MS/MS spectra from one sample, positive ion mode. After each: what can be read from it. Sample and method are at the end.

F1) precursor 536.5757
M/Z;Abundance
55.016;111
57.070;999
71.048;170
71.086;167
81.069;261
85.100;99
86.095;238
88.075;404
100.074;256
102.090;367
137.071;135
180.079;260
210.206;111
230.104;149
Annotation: Tentative composition C36H74NO+. Class: Fatty Acyls. Confidence 0.81. RT 14.6 min.
Ranked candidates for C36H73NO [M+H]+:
hexatriacontanamide, CCCCCCCCCCCCCCCCCCCCCCCCCCCCCCCCCCCC(N)=O, p=0.15
other, p=0.85
Peaks:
57.070: C4H9+
71.048: C4H7O+
71.086: C5H11+
81.069: C6H9+
88.075: C4H10NO+
102.090: C5H12NO+

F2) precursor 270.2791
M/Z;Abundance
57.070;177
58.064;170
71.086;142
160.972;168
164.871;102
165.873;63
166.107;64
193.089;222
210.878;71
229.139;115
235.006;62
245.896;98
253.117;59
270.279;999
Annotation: The ion is C17H36NO+. A better scan would help confirm this. RT 14.6 min.

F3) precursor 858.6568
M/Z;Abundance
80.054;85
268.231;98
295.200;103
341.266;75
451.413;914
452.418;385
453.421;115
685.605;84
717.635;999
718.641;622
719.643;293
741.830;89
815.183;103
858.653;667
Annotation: Tentatively the lipid PS O-42:2 (C48H92NO9P, [M+H]+). Confidence 0.62. RT 14.6 min.
Peaks:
341.266: C20H37O4+
451.413: C29H55O3+
717.635: C46H85O5+ loss of C2H8NO4P
718.641: C42H89NO5P+ loss of C6H4O4
858.653: precursor

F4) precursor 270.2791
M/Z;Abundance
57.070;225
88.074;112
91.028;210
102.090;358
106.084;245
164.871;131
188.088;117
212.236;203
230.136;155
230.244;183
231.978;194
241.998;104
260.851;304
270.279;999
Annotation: Tentative composition C17H36NO+. RT 14.6 min.

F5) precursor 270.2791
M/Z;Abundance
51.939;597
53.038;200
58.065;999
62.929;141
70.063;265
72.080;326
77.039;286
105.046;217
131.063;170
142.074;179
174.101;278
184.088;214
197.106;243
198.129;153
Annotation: Tentative composition C17H36NO+. Much of the strong signal is not assigned to this ion. RT 14.6 min.

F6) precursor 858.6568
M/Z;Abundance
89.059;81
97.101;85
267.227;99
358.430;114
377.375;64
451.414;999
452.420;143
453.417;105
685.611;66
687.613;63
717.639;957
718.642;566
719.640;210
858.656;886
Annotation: Tentative composition C48H93NO9P+. Confidence 0.76. RT 14.6 min.
Peaks:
97.101: C7H13+
377.375: C26H49O+
451.414: C29H55O3+
685.611: C45H81O4+ loss of C3H12NO5P
717.639: C46H85O5+ loss of C2H8NO4P
718.642: C42H89NO5P+ loss of C6H4O4
858.656: precursor

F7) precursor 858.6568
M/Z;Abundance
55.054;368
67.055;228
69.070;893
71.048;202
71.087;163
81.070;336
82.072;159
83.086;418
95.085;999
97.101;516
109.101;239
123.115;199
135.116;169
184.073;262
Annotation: Tentatively the lipid PS O-42:2 (C48H92NO9P, [M+H]+). A better scan would help confirm this. Confidence 0.69. RT 14.6 min.
Peaks:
55.054: C4H7+
69.070: C5H9+
71.048: C4H7O+
81.070: C6H9+
83.086: C6H11+
95.085: C7H11+
97.101: C7H13+
109.101: C8H13+
135.116: C10H15+
184.073: C5H15NO4P+

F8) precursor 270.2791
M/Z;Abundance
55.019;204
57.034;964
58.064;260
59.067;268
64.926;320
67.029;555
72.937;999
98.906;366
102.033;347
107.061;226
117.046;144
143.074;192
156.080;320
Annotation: The ion is C17H36NO+. A better scan would help confirm this. Much of the strong signal is not assigned to this ion. RT 14.6 min.

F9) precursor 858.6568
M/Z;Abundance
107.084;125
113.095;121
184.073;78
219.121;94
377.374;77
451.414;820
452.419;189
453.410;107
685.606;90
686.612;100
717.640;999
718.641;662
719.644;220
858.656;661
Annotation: Tentative composition C48H93NO9P+. Confidence 0.76. RT 14.6 min.
Peaks:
107.084: C8H11+
113.095: C7H13O+
184.073: C5H15NO4P+
219.121: C10H19O5+
377.374: C26H49O+
451.414: C29H55O3+
453.410: C32H53O+
717.640: C46H85O5+ loss of C2H8NO4P
718.641: C42H89NO5P+ loss of C6H4O4
858.656: precursor

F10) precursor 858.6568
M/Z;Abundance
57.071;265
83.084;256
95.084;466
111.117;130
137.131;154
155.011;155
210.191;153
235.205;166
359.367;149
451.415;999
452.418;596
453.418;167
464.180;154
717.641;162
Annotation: Tentative composition C48H93NO9P+. Confidence 0.74. RT 14.6 min.
Peaks:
95.084: C7H11+
111.117: C8H15+
235.205: C16H27O+
359.367: C26H47+

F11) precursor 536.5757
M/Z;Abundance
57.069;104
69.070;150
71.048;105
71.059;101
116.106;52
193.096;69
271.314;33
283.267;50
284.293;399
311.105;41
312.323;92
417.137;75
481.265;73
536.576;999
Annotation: Tentative composition C36H74NO+. Confidence 0.68. RT 14.6 min.
Ranked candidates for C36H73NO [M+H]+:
N-octadecyloctadecanamide, CCCCCCCCCCCCCCCCCCNC(=O)CCCCCCCCCCCCCCCCC, p=0.17
16-methyl-N-(16-methylheptadecyl)heptadecanamide, CC(C)CCCCCCCCCCCCCCCNC(=O)CCCCCCCCCCCCCCC(C)C, p=0.03
N-octadecyloctadecan-1-imine oxide, CCCCCCCCCCCCCCCCCC=[N+]([O-])CCCCCCCCCCCCCCCCCC, p=0.03
other, p=0.77
Peaks:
57.069: C4H9+
69.070: C5H9+
71.048: C4H7O+
116.106: C6H14NO+
284.293: C18H38NO+
536.576: precursor

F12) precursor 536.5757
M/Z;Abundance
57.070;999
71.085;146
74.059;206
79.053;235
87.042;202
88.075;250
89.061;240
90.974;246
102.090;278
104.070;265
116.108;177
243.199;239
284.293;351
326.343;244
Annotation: Likely formula C36H73NO ([M+H]+, ion C36H74NO+). RT 14.6 min.

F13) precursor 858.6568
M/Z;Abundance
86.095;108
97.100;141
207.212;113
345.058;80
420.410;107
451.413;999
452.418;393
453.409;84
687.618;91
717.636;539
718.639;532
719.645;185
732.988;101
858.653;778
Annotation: Tentatively the lipid PS O-42:2 (C48H92NO9P, [M+H]+). Confidence 0.60. RT 14.6 min.
Peaks:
86.095: C5H12N+
97.100: C7H13+
451.413: C29H55O3+
453.409: C32H53O+
717.636: C46H85O5+ loss of C2H8NO4P
718.639: C46H87O3P+•
858.653: precursor

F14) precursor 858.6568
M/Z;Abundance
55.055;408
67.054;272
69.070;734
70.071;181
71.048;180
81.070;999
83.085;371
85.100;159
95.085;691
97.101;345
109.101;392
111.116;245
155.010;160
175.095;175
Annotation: Probably PS O-42:2, C48H92NO9P, as [M+H]+. A better scan would help confirm this. Confidence 0.70. RT 14.7 min.
Peaks:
55.055: C4H7+
67.054: C5H7+
69.070: C5H9+
71.048: C4H7O+
81.070: C6H9+
83.085: C6H11+
85.100: C6H13+
95.085: C7H11+
97.101: C7H13+
109.101: C8H13+
111.116: C8H15+
155.010: C3H8O5P+
175.095: C8H15O4+

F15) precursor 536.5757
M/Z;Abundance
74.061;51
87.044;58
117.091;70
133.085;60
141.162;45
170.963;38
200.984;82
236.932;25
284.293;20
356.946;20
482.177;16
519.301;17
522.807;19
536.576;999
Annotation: Tentative composition C36H74NO+. A better scan would help confirm this. RT 14.7 min.

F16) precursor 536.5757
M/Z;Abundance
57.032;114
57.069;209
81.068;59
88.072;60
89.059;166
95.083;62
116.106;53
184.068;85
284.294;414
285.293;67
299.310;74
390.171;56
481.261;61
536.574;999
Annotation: Likely formula C36H73NO ([M+H]+, ion C36H74NO+). RT 14.7 min.

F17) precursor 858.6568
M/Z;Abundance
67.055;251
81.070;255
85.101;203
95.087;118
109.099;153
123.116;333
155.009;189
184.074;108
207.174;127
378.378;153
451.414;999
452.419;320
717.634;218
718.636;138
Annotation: Tentative composition C48H93NO9P+. Class: Glycerophospholipids. Confidence 0.74. RT 14.7 min.
Peaks:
67.055: C5H7+
81.070: C6H9+
85.101: C6H13+
123.116: C9H15+
155.009: C3H8O5P+
184.074: C12H10NO+
207.174: C14H23O+
451.414: C29H55O3+
717.634: C46H85O5+ loss of C2H8NO4P
718.636: C46H87O3P+•

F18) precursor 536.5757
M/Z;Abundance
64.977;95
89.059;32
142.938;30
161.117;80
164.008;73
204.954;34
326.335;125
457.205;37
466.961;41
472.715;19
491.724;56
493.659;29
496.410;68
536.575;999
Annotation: Tentative composition C36H74NO+. A better scan would help confirm this. RT 14.7 min.

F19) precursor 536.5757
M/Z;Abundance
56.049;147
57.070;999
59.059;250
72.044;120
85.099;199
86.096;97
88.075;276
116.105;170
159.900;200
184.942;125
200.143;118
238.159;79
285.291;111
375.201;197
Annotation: Tentative composition C36H74NO+. Confidence 0.64. RT 14.7 min.
Ranked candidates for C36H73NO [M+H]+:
N-octadecyloctadecanamide, CCCCCCCCCCCCCCCCCCNC(=O)CCCCCCCCCCCCCCCCC, p=0.14
N-triacontylhexanamide, CCCCCCCCCCCCCCCCCCCCCCCCCCCCCCNC(=O)CCCCC, p=0.05
hexatriacontanamide, CCCCCCCCCCCCCCCCCCCCCCCCCCCCCCCCCCCC(N)=O, p=0.03
other, p=0.78
Peaks:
56.049: C3H6N+
57.070: C4H9+
72.044: C3H6NO+
86.096: C5H12N+
88.075: C4H10NO+

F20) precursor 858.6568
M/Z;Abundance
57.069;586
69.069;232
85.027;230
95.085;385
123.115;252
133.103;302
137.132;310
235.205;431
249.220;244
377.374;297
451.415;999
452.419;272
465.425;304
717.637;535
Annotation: Tentative composition C48H93NO9P+. A better scan would help confirm this. Confidence 0.72. RT 14.7 min.
Peaks:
57.069: C4H9+
69.069: C5H9+
95.085: C7H11+
137.132: C10H17+
235.205: C16H27O+
249.220: C17H29O+
451.415: C29H55O3+
717.637: C46H85O5+ loss of C2H8NO4P

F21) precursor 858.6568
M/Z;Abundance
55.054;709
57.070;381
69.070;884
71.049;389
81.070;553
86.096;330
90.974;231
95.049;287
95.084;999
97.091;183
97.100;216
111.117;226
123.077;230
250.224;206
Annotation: Tentative composition C48H93NO9P+. A better scan would help confirm this. Confidence 0.74. RT 14.7 min.
Peaks:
55.054: C4H7+
57.070: C4H9+
69.070: C5H9+
71.049: C4H7O+
81.070: C6H9+
86.096: C5H12N+
95.049: C6H7O+
111.117: C8H15+

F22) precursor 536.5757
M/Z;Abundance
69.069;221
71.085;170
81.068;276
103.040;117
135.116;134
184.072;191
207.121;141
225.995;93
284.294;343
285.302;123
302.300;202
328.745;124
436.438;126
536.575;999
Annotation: By mass alone: 135.116 C10H15+, 71.085 C5H11+. Formula: undetermined. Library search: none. RT 14.7 min.

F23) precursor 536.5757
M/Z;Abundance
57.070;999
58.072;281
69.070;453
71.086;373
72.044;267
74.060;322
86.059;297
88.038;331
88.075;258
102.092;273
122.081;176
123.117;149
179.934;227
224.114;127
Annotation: Likely formula C36H73NO ([M+H]+, ion C36H74NO+). Confidence 0.74. RT 14.7 min.
Ranked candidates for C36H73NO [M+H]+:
hexatriacontanamide, CCCCCCCCCCCCCCCCCCCCCCCCCCCCCCCCCCCC(N)=O, p=0.14
other, p=0.86
Peaks:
57.070: C4H9+
69.070: C5H9+
71.086: C5H11+
72.044: C3H6NO+
74.060: C3H8NO+
86.059: C4H8NO+
88.075: C4H10NO+
102.092: C5H12NO+
123.117: C9H15+

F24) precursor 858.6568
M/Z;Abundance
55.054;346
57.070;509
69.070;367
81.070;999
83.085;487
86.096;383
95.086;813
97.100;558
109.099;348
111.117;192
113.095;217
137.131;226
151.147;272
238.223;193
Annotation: Tentatively the lipid PS O-42:2 (C48H92NO9P, [M+H]+). A better scan would help confirm this. Confidence 0.70. RT 14.7 min.
Peaks:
55.054: C4H7+
57.070: C4H9+
69.070: C5H9+
81.070: C6H9+
83.085: C6H11+
86.096: C5H12N+
95.086: C7H11+
97.100: C7H13+
111.117: C8H15+
113.095: C7H13O+
137.131: C10H17+
151.147: C11H19+

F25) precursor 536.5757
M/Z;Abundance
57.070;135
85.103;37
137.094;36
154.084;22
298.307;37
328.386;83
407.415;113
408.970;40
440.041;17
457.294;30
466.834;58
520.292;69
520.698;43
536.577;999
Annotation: Tentative composition C36H74NO+. RT 14.7 min.

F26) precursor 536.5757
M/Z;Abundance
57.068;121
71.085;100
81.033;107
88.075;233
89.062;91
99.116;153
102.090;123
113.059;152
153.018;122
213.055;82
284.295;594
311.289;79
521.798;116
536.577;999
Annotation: Tentative composition C36H74NO+. Confidence 0.69. RT 14.7 min.
Ranked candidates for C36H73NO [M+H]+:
N-octadecyloctadecanamide, CCCCCCCCCCCCCCCCCCNC(=O)CCCCCCCCCCCCCCCCC, p=0.45
other, p=0.55
Peaks:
71.085: C5H11+
88.075: C4H10NO+
99.116: C7H15+
284.295: C18H38NO+
536.577: precursor

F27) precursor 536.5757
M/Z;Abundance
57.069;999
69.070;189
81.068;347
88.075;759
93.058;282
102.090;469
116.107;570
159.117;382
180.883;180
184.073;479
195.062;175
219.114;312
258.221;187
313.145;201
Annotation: By mass alone: 116.107 C6H14NO+, 88.075 C4H10NO+, 69.070 C5H9+, 57.069 C4H9+. Candidate ion formulas, none certain: C36H74NO+ (38% of fragment height). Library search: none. RT 14.7 min.

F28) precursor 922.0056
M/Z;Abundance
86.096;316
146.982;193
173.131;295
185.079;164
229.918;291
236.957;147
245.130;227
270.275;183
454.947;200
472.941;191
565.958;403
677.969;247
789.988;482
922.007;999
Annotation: By mass alone: 173.131 C13H17+, 86.096 C5H12N+. Formula: undetermined. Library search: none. RT 14.7 min.

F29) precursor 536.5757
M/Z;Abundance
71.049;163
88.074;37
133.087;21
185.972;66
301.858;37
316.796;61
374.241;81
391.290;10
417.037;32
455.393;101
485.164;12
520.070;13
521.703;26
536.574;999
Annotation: Tentative composition C36H74NO+. A better scan would help confirm this. RT 14.7 min.

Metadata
Source: Tunicata
Mass spectrometer: 6545 Q-TOF LC/MS
Study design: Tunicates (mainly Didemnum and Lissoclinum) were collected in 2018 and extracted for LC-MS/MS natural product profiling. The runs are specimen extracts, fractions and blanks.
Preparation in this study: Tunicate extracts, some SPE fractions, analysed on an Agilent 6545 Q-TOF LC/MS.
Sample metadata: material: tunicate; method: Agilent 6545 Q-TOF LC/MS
Title: South African Tunicate 2018 collection in Algoa Bay
